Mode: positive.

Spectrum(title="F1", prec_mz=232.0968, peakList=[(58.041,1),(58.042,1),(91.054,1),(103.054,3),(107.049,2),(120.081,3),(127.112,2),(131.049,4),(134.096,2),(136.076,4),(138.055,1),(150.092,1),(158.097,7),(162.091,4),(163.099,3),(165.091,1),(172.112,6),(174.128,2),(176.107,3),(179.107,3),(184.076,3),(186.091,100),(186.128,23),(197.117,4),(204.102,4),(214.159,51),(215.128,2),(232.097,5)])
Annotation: Likely formula C13H13NO3 ([M+H]+, ion C13H14NO3+). Confidence 0.83. Retention time: 747 s.
Peak formulas, by exact mass: 158.097 = C11H12N+ (C2H2O3 lost); 162.091 = C10H12NO+ (C3H2O2 lost); 186.091 = C12H12NO+ (CH2O2 lost); 204.102 = C12H14NO2+ (CO lost); 232.097 = precursor

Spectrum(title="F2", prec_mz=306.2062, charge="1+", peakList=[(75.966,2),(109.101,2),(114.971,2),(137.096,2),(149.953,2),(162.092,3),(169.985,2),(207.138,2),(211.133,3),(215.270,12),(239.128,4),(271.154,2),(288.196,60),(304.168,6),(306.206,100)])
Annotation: Likely formula C18H27NO3 ([M+H]+, ion C18H28NO3+). Confidence 0.87. Retention time: 748 s.
Peak formulas, by exact mass: 162.092 = C10H12NO+; 211.133 = C12H19O3+ (C6H9N lost); 288.196 = C18H26NO2+ (H2O lost); 306.206 = precursor

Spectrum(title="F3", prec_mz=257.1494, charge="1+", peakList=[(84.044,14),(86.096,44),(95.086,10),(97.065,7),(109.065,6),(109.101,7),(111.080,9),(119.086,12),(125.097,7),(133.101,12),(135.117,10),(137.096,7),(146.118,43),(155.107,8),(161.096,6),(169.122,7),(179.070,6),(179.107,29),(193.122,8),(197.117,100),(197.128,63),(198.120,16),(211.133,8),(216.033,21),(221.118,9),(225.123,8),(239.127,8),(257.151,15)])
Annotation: Best ion formula, uncertain: C12H21N2O4+. This spectrum alone may not be enough to confirm it. Confidence 0.54. Retention time: 750 s.
Peak formulas, by exact mass: 84.044 = C4H6NO+; 86.096 = C5H12N+; 95.086 = C7H11+; 97.065 = C6H9O+; 109.065 = C7H9O+; 109.101 = C8H13+; 111.080 = C7H11O+; 119.086 = C9H11+; 125.097 = C8H13O+; 133.101 = C10H13+; 135.117 = C10H15+; 137.096 = C9H13O+; 146.118 = C7H16NO2+; 155.107 = C9H15O2+; 161.096 = C11H13O+ (CH8N2O3 lost); 169.122 = C10H17O2+ (C2H4N2O2 lost); 179.070 = C10H11O3+ (C2H10N2O lost); 179.107 = C11H15O2+ (CH6N2O2 lost); 197.117 = C11H17O3+ (CH4N2O lost); 197.128 = C10H17N2O2+ (C2H4O2 lost); 225.123 = C11H17N2O3+ (CH4O lost); 257.151 = precursor

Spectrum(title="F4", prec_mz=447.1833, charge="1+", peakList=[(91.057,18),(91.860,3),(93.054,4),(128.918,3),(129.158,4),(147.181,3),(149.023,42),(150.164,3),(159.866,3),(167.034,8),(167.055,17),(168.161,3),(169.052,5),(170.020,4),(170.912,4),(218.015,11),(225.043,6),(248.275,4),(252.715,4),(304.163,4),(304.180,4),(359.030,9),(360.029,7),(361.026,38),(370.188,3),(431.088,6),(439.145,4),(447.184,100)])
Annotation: Ion formula C18H32NaO11+; adduct and structure open. Another ion of the same compound would help confirm this. Retention time: 755 s.

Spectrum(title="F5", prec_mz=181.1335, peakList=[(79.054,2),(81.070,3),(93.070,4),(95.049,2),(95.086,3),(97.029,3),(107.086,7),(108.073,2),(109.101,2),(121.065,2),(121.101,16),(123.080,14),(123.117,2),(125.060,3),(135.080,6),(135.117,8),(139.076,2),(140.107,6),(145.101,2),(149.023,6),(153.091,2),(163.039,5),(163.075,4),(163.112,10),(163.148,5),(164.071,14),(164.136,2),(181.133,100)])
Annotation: Best ion formula, uncertain: C10H17N2O+. Confidence 0.86. Retention time: 759 s.
Peak formulas, by exact mass: 79.054 = C6H7+; 81.070 = C6H9+; 93.070 = C7H9+ (C3H8N2O lost); 95.049 = C6H7O+ (C4H10N2 lost); 95.086 = C7H11+ (C3H6N2O lost); 107.086 = C8H11+ (C2H6N2O lost); 109.101 = C8H13+ (C2H4N2O lost); 121.065 = C8H9O+ (C2H8N2 lost); 123.080 = C8H11O+ (C2H6N2 lost); 123.117 = C9H15+ (CH2N2O lost); 135.080 = C9H11O+ (CH6N2 lost); 140.107 = C8H14NO+ (C2H3N lost); 181.133 = precursor

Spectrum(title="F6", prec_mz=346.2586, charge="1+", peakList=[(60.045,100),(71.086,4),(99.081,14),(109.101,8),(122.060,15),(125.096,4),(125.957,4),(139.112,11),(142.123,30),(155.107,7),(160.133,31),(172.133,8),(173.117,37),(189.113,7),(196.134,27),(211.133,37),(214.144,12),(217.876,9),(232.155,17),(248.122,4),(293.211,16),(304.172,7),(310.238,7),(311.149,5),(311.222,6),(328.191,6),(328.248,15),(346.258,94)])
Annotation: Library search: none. Ranked ion formulas (unconfirmed): C18H36NO5+ (77% of fragment height). The first would be C18H35NO5 as [M+H]+. Under C18H36NO5+: fragments: 328.248 C18H34NO4+, 311.222 C18H31O4+, 310.238 C18H32NO3+, 293.211 C18H29O3+, 232.155 C11H22NO4+, 214.144 C11H20NO3+, 189.113 C9H17O4+, 173.117 C9H17O3+, 172.133 C9H18NO2+, 160.133 C8H18NO2+, 155.107 C9H15O2+, 142.123 C8H16NO+, 139.112 C9H15O+, 125.096 C8H13O+, 122.060 C7H8NO+, 109.101 C8H13+, 99.081 C6H11O+, 71.086 C5H11+, 60.045 C2H6NO+. Precursor loses H2O to 328.248. Retention time: 765 s.

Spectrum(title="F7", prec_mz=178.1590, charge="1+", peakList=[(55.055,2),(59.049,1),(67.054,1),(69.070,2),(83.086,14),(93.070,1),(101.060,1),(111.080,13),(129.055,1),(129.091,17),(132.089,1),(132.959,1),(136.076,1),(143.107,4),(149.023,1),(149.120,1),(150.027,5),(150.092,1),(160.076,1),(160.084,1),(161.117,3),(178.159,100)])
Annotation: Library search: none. No formula scored well. Low-mass fragments fit 83.086 C6H11+, 69.070 C5H9+, 55.055 C4H7+. Retention time: 770 s.

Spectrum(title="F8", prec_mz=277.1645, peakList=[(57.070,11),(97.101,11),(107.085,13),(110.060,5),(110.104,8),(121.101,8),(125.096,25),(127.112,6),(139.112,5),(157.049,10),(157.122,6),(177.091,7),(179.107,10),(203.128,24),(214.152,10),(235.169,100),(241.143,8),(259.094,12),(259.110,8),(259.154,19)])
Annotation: Ion formula C13H25O6+; adduct and structure open. Another ion of the same compound would help confirm this. Retention time: 772 s.

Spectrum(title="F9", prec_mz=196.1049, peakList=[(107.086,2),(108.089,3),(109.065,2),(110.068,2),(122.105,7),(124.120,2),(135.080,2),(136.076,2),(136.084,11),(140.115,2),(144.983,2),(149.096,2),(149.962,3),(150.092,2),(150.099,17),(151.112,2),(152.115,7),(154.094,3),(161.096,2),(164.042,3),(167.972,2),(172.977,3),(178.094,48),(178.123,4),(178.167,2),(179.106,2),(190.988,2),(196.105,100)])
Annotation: Ion formula C11H15O3+; adduct and structure open. The selected precursor is its M+1 isotope peak. Retention time: 772 s.

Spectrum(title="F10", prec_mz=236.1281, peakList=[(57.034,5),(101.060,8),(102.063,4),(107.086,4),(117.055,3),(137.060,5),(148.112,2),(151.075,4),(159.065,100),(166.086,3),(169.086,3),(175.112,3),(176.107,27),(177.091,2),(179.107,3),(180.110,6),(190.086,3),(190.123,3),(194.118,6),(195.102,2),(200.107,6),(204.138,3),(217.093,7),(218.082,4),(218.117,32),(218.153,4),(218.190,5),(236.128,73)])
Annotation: Ion formula C13H18NO3+; adduct and structure open. Another ion of the same compound would help confirm this. Retention time: 778 s.

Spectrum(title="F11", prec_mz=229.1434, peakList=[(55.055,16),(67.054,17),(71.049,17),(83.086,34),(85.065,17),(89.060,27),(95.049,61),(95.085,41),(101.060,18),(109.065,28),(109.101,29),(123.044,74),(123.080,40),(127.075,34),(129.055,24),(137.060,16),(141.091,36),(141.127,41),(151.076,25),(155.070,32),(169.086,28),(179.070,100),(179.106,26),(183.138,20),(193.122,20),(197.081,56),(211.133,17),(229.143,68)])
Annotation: Likely formula C12H20O4 ([M+H]+, ion C12H21O4+). Confidence 0.96. Retention time: 784 s.
Peak formulas, by exact mass: 55.055 = C4H7+; 67.054 = C5H7+; 71.049 = C4H7O+; 83.086 = C6H11+; 85.065 = C5H9O+; 89.060 = C4H9O2+; 95.049 = C6H7O+; 95.085 = C7H11+; 101.060 = C5H9O2+; 109.065 = C7H9O+; 109.101 = C8H13+; 123.044 = C7H7O2+; 123.080 = C8H11O+; 127.075 = C7H11O2+; 129.055 = C6H9O3+; 141.091 = C8H13O2+ (C4H8O2 lost); 141.127 = C9H17O+ (C3H4O3 lost); 151.076 = C9H11O2+ (C3H10O2 lost); 155.070 = C8H11O3+ (C4H10O lost); 169.086 = C9H13O3+ (C3H8O lost); 179.106 = C11H15O2+ (CH6O2 lost); 183.138 = C11H19O2+ (CH2O2 lost); 193.122 = C12H17O2+ (2 H2O lost); 211.133 = C12H19O3+ (H2O lost); 229.143 = precursor

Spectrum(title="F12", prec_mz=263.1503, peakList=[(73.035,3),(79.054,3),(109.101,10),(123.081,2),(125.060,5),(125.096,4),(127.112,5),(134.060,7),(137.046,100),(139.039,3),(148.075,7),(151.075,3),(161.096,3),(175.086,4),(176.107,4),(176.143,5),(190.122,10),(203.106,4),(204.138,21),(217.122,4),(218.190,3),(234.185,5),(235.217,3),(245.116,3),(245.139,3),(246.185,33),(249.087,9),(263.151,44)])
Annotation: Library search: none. No formula scored well. Low-mass fragments fit 148.075 C9H10NO+, 137.046 C5H5N4O+, 109.101 C8H13+. Retention time: 785 s.

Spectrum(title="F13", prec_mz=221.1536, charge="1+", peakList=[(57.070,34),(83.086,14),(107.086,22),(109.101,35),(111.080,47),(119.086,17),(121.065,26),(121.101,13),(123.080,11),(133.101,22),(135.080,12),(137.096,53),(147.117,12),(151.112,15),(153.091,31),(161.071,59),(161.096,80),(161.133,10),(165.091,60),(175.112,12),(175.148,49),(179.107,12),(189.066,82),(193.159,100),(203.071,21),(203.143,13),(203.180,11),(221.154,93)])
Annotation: Likely formula C14H20O2 ([M+H]+, ion C14H21O2+). Confidence 0.85. Retention time: 791 s.
Peak formulas, by exact mass: 57.070 = C4H9+; 83.086 = C6H11+; 107.086 = C8H11+; 109.101 = C8H13+; 111.080 = C7H11O+; 119.086 = C9H11+; 121.065 = C8H9O+; 123.080 = C8H11O+ (C6H10O lost); 133.101 = C10H13+ (C4H8O2 lost); 135.080 = C9H11O+ (C5H10O lost); 137.096 = C9H13O+ (C5H8O lost); 147.117 = C11H15+ (C3H6O2 lost); 151.112 = C10H15O+ (C4H6O lost); 153.091 = C9H13O2+ (C5H8 lost); 161.096 = C11H13O+ (C3H8O lost); 161.133 = C12H17+ (C2H4O2 lost); 165.091 = C10H13O2+ (C4H8 lost); 175.112 = C12H15O+ (C2H6O lost); 175.148 = C13H19+ (CH2O2 lost); 179.107 = C11H15O2+ (C3H6 lost); 193.159 = C13H21O+ (CO lost); 203.143 = C14H19O+ (H2O lost); 221.154 = precursor
Ranked candidates for C14H20O2 [M+H]+: 16% 2,6-Di-tert-butyl-1,4-benzoquinone, CC(C)(C)C1=CC(=O)C=C(C(C)(C)C)C1=O; 11% 3,5-Di-tert-butyl-o-benzoquinone, CC(C)(C)C1=CC(=O)C(=O)C(C(C)(C)C)=C1; 5% CC(C)=CC1OCC2=C1C(=O)CCC2(C)C; 4% CC1(C)CCCC2(C)C(=O)C(C=O)=CCC12; 4% CC1=CC(=CC(C)C)C(=O)C(C)(O)C12CC2; 60% other

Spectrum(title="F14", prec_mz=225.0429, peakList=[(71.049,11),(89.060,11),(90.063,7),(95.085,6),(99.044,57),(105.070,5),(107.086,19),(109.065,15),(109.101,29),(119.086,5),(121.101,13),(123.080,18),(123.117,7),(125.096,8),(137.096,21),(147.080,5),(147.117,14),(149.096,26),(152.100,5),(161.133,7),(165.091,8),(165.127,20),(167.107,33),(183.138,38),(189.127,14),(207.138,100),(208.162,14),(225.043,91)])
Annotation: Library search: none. No formula scored well. Low-mass fragments fit 109.065 C7H9O+, 105.070 C8H9+, 99.044 C5H7O2+, 89.060 C4H9O2+, 71.049 C4H7O+. Retention time: 794 s.

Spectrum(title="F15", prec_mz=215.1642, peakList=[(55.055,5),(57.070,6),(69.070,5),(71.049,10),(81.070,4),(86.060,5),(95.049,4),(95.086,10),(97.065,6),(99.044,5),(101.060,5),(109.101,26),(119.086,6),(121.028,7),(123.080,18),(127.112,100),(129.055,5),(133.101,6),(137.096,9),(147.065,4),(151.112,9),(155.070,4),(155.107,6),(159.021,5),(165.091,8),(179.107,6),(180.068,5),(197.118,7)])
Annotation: Likely formula C12H22O3 ([M+H]+, ion C12H23O3+). Confidence 0.90. Retention time: 796 s.
Peak formulas, by exact mass: 55.055 = C4H7+; 57.070 = C4H9+; 69.070 = C5H9+; 71.049 = C4H7O+; 81.070 = C6H9+; 95.049 = C6H7O+; 95.086 = C7H11+; 97.065 = C6H9O+; 99.044 = C5H7O2+; 101.060 = C5H9O2+; 109.101 = C8H13+; 119.086 = C9H11+ (C3H12O3 lost); 127.112 = C8H15O+ (C4H8O2 lost); 129.055 = C6H9O3+ (C6H14 lost); 133.101 = C10H13+ (C2H10O3 lost); 137.096 = C9H13O+ (C3H10O2 lost); 151.112 = C10H15O+ (C2H8O2 lost); 155.107 = C9H15O2+ (C3H8O lost)

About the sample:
Listed for the study as a whole: Synechococcus, environmental samples
MS platform: Q Exactive HF
Preparation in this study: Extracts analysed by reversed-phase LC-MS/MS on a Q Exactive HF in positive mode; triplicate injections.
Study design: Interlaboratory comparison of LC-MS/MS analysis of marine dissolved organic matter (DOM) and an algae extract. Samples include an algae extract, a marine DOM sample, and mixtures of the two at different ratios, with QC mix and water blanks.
Sample: material: algae extract; method: positive mode LC-MS/MS, Q Exactive HF
Project: DOM Interlab-LCMS 2021 - Lab24
